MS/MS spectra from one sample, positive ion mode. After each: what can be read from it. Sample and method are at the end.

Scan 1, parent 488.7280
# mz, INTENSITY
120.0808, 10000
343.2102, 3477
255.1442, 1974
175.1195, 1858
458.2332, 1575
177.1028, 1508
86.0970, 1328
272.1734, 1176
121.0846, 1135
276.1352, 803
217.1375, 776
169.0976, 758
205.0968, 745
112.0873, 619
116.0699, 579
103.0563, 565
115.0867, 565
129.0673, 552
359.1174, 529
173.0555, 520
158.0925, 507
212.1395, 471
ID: Small ions: 173.0555 C6H9N2O4+, 169.0976 C8H13N2O2+, 158.0925 C6H12N3O2+, 120.0808 C8H10N+, 115.0867 C5H11N2O+, 112.0873 C5H10N3+, 86.0970 C5H12N+. Retention 3.2 min.

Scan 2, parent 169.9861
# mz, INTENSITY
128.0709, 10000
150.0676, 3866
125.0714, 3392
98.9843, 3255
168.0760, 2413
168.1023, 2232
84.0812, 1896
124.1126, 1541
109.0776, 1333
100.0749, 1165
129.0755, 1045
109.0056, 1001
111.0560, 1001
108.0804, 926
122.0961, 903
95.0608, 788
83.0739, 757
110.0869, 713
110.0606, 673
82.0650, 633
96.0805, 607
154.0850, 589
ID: Not annotated. Retention 0.5 min.

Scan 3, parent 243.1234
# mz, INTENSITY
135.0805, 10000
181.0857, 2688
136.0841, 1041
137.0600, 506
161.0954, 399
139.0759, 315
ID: Ion formula probably C12H19O5+. Another ion of the same compound would help confirm this. (p = 0.88). Retention 3.7 min.
Peaks: 135.0805 C9H11O+; 137.0600 C8H9O2+; 181.0857 C10H13O3+ loss of C2H6O2

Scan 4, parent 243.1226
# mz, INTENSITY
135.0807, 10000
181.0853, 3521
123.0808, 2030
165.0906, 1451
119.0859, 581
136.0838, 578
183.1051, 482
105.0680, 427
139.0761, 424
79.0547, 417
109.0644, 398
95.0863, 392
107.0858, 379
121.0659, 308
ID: Ion formula probably C12H19O5+. Another ion of the same compound would help confirm this. (p = 0.79). Retention 4.2 min.
Peaks: 79.0547 C6H7+; 119.0859 C9H11+; 123.0808 C8H11O+; 135.0807 C9H11O+; 139.0761 C8H11O2+; 165.0906 C10H13O2+ loss of C2H6O3; 181.0853 C10H13O3+ loss of C2H6O2

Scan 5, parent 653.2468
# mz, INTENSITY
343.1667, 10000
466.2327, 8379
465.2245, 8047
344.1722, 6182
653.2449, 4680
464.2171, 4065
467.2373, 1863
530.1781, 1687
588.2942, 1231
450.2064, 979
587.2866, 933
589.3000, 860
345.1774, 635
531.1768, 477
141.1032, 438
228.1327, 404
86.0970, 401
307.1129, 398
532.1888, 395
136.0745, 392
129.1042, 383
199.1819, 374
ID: Ion formula probably C33H41N4O6S2+. (p = 0.68). Retention 4.0 min.
Peaks: 86.0970 C5H12N+; 141.1032 C7H13N2O+; 343.1667 C19H23N2O4+; 344.1722 C17H30NO2S2+; 530.1781 C26H32N3O5S2+; 531.1768 C30H31N2O3S2+; 587.2866 C33H39N4O6+ loss of H2S2; 588.2942 C33H40N4O6+•; 653.2449 C33H41N4O6S2+ (precursor)

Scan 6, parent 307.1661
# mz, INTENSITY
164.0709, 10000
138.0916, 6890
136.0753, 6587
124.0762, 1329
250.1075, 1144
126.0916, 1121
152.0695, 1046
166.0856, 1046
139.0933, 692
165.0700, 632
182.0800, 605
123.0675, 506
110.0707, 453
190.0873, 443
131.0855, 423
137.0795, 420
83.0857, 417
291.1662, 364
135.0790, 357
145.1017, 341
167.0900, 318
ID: Small ions: 138.0916 C8H12NO+, 126.0916 C7H12NO+, 124.0762 C7H10NO+. Candidate ion formulas, none certain: C16H23N2O4+ (score 0.32, explains 69%). Retention 4.1 min.

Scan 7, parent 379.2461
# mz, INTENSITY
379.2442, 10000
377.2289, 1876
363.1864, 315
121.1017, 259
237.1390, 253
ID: Ion formula probably C20H36NaO5+. Retention 4.3 min.

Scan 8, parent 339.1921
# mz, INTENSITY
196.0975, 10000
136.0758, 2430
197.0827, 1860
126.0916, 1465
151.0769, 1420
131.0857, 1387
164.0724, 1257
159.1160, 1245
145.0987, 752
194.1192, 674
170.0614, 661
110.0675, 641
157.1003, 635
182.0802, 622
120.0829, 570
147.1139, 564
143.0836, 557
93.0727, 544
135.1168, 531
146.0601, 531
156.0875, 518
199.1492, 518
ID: Small ions: 136.0758 C8H10NO+, 135.1168 C10H15+, 131.0857 C10H11+, 126.0916 C7H12NO+. Candidate ion formulas, none certain: C17H27N2O5+ (score 0.11, explains 40%). Retention 3.8 min.

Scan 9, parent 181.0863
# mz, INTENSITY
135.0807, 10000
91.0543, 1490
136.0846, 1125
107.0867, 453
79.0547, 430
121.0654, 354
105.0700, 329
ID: C10H13O3+; most likely C10H12O3 as [M+H]+. No structure assigned. (p = 0.78). Retention 3.7 min.
Peaks: 79.0547 C6H7+; 91.0543 C7H7+ loss of C3H6O3; 135.0807 C9H11O+ loss of CH2O2

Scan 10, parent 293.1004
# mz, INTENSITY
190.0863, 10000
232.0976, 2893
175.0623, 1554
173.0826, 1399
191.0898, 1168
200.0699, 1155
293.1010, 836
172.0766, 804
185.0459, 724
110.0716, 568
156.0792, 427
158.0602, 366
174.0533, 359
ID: Ion formula probably C13H18NaO6+. Another ion of the same compound would help confirm this. Some main peaks are unassigned, so the spectrum may be mixed. Retention 3.9 min.

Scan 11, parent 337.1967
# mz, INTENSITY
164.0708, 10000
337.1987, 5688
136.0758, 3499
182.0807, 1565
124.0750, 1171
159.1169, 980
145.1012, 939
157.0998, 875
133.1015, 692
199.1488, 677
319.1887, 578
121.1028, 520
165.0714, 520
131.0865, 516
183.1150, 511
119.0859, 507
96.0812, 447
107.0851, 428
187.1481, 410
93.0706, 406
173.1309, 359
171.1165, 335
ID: Small ions: 159.1169 C12H15+, 145.1012 C11H13+, 136.0758 C8H10NO+, 133.1015 C10H13+, 119.0859 C9H11+. Candidate ion formulas, none certain: C14H29N2O7+ (score 0.32, explains 60%). Retention 4.2 min.

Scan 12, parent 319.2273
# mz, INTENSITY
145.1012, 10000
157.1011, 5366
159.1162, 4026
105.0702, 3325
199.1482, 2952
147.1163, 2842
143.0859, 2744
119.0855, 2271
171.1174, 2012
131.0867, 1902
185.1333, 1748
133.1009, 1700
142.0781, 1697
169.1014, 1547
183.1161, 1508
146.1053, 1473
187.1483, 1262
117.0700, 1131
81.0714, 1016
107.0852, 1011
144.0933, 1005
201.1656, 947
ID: C20H31O3+; most likely C20H30O3 as [M+H]+. No structure assigned. (p = 0.82). Retention 4.2 min.
Peaks: 105.0702 C8H9+; 107.0852 C8H11+; 117.0700 C9H9+; 119.0855 C9H11+; 131.0867 C10H11+; 133.1009 C10H13+; 142.0781 C11H10+•; 143.0859 C11H11+; 144.0933 C11H12+•; 145.1012 C11H13+; 147.1163 C11H15+; 157.1011 C12H13+; 159.1162 C12H15+; 169.1014 C13H13+; 171.1174 C13H15+; 185.1333 C14H17+; 187.1483 C14H19+; 199.1482 C15H19+

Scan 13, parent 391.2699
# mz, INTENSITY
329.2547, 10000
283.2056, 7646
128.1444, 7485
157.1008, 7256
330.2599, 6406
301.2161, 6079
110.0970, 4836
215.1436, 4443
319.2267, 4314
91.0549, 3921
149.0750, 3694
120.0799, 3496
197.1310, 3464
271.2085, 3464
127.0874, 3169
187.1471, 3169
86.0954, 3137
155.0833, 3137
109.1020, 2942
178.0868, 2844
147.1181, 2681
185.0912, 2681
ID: Small ions: 157.1008 C12H13+, 110.0970 C7H12N+, 91.0549 C7H7+. Retention 3.6 min.

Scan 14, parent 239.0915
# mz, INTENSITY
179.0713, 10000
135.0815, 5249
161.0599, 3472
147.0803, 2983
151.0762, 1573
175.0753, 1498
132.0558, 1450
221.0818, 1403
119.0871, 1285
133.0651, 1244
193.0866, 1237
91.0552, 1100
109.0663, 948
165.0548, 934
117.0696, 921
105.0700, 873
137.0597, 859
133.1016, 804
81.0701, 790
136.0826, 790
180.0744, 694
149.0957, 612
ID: C12H15O5+; most likely C12H14O5 as [M+H]+. No structure assigned. (p = 0.70). Retention 4.1 min.
Peaks: 81.0701 C6H9+; 91.0552 C7H7+; 105.0700 C8H9+; 117.0696 C9H9+; 133.0651 C9H9O+; 133.1016 C10H13+; 135.0815 C9H11O+; 137.0597 C8H9O2+; 147.0803 C10H11O+ loss of C2H4O4; 149.0957 C10H13O+ loss of C2H2O4; 151.0762 C9H11O2+ loss of C3H4O3; 161.0599 C10H9O2+ loss of C2H6O3; 165.0548 C9H9O3+ loss of C3H6O2; 175.0753 C11H11O2+ loss of CH2O2 + H2O; 179.0713 C10H11O3+ loss of C2H4O2; 193.0866 C11H13O3+ loss of CH2O2; 221.0818 C12H13O4+ loss of H2O

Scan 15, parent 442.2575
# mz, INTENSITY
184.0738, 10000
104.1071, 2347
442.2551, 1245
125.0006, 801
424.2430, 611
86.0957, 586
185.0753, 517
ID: Tentatively the lipid LPC 11:0;O (C19H40NO8P, [M+H]+). (p = 0.62). Retention 4.3 min.
Peaks: 86.0957 C5H12N+; 104.1071 C5H14NO+; 125.0006 C2H6O4P+; 184.0738 C5H15NO4P+; 442.2551 C19H41NO8P+ (precursor)

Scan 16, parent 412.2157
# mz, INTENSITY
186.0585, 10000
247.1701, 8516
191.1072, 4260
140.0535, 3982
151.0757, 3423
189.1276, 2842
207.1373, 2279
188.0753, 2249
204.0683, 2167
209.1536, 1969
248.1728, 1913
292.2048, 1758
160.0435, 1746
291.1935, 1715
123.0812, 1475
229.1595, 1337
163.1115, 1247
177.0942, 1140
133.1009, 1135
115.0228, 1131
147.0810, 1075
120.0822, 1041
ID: Ion formula probably C21H34NO5S+. (p = 0.65). Retention 4.2 min.
Peaks: 123.0812 C8H11O+; 133.1009 C10H13+; 140.0535 C7H10NS+; 147.0810 C10H11O+; 151.0757 C9H11O2+; 160.0435 C6H10NO2S+; 163.1115 C11H15O+; 177.0942 C8H17O2S+; 186.0585 C8H12NO2S+; 189.1276 C13H17O+; 191.1072 C12H15O2+; 204.0683 C8H14NO3S+; 207.1373 C13H19O2+; 209.1536 C13H21O2+; 229.1595 C16H21O+; 247.1701 C16H23O2+; 292.2048 C18H28O3+•

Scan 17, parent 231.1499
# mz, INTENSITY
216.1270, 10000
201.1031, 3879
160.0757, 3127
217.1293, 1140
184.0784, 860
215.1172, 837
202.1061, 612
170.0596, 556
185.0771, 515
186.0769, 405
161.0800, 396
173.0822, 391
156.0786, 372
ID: Ion formula probably C14H19N2O+. (p = 0.78). Retention 3.8 min.
Peaks: 160.0757 C10H10NO+ loss of C4H9N; 201.1031 C12H13N2O+ loss of C2H6; 215.1172 C13H15N2O+ loss of CH4; 216.1270 C13H16N2O+•

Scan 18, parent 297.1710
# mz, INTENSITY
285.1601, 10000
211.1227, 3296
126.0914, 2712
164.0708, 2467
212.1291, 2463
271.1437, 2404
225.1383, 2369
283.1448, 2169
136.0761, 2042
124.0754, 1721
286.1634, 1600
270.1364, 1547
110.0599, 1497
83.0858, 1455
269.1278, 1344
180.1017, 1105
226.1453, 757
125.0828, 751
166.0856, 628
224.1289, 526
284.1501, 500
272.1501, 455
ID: Small ions: 136.0761 C8H10NO+, 126.0914 C7H12NO+, 110.0599 C6H8NO+, 83.0858 C6H11+. Retention 4.5 min.

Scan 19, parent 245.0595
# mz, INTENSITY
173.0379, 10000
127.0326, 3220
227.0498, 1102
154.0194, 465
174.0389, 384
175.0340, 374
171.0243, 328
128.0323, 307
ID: C9H13N2O4S+; most likely C9H12N2O4S as [M+H]+. No structure assigned. (p = 0.83). Retention 0.8 min.
Peaks: 127.0326 C5H7N2S+; 173.0379 C6H9N2O2S+ loss of C3H4O2

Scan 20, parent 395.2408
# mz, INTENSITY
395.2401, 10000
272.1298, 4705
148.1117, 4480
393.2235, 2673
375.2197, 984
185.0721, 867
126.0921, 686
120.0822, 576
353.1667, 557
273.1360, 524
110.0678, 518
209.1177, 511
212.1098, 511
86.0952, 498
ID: Small ions: 148.1117 C10H14N+, 126.0921 C7H12NO+. Retention 4.2 min.

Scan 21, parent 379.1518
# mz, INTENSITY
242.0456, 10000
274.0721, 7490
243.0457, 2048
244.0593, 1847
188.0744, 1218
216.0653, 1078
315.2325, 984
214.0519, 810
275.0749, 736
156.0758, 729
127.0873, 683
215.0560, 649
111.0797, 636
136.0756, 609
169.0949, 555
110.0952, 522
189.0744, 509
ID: Small ions: 136.0756 C8H10NO+, 127.0873 C6H11N2O+. Retention 3.2 min.

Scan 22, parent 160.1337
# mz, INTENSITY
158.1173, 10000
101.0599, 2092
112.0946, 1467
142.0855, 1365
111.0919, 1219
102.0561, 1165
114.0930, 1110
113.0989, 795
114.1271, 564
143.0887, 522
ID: Ion formula C8H18NO2+; adduct and structure open. Retention 0.6 min.

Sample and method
Species: Kyphosus
Acquired on: maXis
Sample: gut section: hindgut 3; method: polar C18, ESI positive, DDA, maXis HD; material: gut digesta; extract: 50% MeOH/H2O
Dataset: Fishgut Samples from Kona June 2019
